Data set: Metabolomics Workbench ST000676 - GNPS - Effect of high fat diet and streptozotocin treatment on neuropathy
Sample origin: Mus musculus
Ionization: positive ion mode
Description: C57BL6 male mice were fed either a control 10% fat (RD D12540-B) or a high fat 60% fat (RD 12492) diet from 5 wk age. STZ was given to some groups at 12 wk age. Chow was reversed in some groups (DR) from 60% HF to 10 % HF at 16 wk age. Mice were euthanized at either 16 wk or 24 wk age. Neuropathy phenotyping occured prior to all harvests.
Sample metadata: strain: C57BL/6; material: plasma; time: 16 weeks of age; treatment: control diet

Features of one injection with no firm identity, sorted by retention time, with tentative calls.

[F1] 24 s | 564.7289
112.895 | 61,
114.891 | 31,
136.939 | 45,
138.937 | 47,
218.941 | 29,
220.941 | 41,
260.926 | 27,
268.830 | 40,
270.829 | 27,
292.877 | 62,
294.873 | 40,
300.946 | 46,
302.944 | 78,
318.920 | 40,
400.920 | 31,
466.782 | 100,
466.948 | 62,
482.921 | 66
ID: Likely inorganic or metal-containing ion.

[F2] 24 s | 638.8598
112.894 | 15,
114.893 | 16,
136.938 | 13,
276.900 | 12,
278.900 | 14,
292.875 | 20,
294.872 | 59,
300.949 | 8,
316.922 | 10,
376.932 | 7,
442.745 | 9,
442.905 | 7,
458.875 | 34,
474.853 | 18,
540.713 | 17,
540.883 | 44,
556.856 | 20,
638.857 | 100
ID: Likely inorganic or metal-containing ion.

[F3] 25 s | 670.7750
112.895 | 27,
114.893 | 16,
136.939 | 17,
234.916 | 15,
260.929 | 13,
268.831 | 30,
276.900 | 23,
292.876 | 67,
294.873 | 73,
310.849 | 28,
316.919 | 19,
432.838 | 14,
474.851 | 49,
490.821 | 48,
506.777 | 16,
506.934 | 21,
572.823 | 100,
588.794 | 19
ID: Likely inorganic or metal-containing ion.
